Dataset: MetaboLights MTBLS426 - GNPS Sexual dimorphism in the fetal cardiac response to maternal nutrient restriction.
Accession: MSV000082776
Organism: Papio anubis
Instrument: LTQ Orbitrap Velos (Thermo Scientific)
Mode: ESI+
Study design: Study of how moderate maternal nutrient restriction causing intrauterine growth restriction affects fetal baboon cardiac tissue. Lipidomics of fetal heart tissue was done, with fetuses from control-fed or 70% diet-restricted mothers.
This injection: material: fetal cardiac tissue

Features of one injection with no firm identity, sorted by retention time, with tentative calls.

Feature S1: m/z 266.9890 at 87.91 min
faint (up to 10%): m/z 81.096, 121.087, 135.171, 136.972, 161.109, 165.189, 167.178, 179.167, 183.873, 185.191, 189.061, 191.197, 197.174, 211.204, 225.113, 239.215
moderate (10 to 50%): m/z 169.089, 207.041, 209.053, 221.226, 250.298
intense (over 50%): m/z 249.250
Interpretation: Reads as inorganic or metal-containing ion. This scan alone may not settle the call.

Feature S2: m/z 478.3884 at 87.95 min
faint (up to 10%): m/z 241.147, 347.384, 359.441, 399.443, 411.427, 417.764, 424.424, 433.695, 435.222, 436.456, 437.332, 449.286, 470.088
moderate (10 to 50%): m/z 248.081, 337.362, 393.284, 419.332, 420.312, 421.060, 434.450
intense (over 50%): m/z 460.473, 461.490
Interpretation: Tentative composition C29H52NO4+. This scan alone may not settle the call. Much of the strong signal is not assigned to this ion.

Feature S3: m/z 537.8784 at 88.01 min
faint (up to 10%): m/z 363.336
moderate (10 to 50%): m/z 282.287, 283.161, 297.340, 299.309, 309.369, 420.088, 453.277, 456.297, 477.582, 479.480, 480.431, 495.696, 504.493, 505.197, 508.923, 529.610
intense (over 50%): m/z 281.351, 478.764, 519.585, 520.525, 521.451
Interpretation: Reads as inorganic or metal-containing ion. This scan alone may not settle the call.

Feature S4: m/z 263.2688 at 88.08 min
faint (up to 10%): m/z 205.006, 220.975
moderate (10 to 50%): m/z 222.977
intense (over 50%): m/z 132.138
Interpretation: Tentative composition C14H35N2O2+.

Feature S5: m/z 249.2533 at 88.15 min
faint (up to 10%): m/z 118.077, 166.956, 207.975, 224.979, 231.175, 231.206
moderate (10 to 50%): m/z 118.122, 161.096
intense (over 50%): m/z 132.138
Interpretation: By mass alone: 132.138 C7H18NO+, 118.122 C6H16NO+. No formula scored well. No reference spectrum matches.

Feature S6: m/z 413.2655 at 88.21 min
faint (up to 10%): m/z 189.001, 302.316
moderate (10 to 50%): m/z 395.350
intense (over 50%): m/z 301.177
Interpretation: Tentative composition C24H38NaO4+.

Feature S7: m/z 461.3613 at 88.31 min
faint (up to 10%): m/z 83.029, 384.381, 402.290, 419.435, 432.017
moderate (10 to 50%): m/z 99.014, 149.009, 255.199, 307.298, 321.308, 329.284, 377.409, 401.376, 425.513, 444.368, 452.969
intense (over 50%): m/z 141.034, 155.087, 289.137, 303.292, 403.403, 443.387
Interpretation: The ion is C29H49O4+. This scan alone may not settle the call. Much of the strong signal is not assigned to this ion.

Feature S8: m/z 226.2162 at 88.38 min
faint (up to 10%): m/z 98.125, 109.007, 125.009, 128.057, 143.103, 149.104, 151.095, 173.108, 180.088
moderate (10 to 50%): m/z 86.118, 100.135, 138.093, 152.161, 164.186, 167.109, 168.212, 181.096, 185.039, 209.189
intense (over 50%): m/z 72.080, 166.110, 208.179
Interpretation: Assigned ions: 209.189 C14H25O+, 72.080 C4H10N+. Tentative composition C14H28NO+. Much of the strong signal is not assigned to this ion.

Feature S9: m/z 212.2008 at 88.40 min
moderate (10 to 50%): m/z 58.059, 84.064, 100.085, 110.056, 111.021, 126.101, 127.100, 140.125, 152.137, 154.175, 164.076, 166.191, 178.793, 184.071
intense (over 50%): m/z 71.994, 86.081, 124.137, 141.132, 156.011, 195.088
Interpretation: Tentative composition C13H26NO+. This scan alone may not settle the call. Much of the strong signal is not assigned to this ion.

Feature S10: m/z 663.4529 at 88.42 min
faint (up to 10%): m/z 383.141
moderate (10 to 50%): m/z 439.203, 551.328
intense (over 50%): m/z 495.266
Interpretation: Main product ions: 551.328 C34H48O4P+, 495.266 C30H40O4P+, 439.203 C26H32O4P+, 383.141 C22H24O4P+. [M+H]+ of C42H63O4P; probably Tris(2,4-di-tert-butylphenyl)phosphate, CC(C)(C)c1ccc(OP(=O)(Oc2ccc(C(C)(C)C)cc2C(C)(C)C)Oc2ccc(C(C)(C)C)cc2C(C)(C)C)c(C(C)(C)C)c1 or a near isomer.
Ranked candidates for C42H63O4P [M+H]+: Tris(2,4-di-tert-butylphenyl)phosphate, CC(C)(C)c1ccc(OP(=O)(Oc2ccc(C(C)(C)C)cc2C(C)(C)C)Oc2ccc(C(C)(C)C)cc2C(C)(C)C)c(C(C)(C)C)c1: 0.43; tris(3,5-ditert-butylphenyl) phosphate, CC(C)(C)c1cc(OP(=O)(Oc2cc(C(C)(C)C)cc(C(C)(C)C)c2)Oc2cc(C(C)(C)C)cc(C(C)(C)C)c2)cc(C(C)(C)C)c1: 0.03; other: 0.54

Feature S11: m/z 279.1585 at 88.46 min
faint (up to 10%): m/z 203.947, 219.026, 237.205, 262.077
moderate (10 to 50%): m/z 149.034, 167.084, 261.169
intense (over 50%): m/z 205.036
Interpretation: The ion is C16H23O4+. This scan alone may not settle the call. Much of the strong signal is not assigned to this ion.

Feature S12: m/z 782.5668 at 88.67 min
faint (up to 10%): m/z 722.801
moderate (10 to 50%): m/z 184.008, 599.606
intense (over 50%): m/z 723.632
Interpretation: The ion is C42H82NNaO8P+. This scan alone may not settle the call. Much of the strong signal is not assigned to this ion.

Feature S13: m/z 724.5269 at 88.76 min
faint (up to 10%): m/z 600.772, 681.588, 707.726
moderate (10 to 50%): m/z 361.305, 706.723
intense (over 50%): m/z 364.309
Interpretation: The ion is C41H75NO7P+. This scan alone may not settle the call.

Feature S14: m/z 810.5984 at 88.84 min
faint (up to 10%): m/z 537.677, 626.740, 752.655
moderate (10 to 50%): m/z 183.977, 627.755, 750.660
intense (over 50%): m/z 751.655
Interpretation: Tentative composition C46H85NO8P+. Much of the strong signal is not assigned to this ion.

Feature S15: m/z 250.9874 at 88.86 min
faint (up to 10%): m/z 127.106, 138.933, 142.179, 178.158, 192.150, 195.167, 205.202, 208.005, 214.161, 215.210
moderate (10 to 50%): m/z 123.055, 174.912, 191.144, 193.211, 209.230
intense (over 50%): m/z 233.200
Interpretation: Reads as inorganic or metal-containing ion. This scan alone may not settle the call.
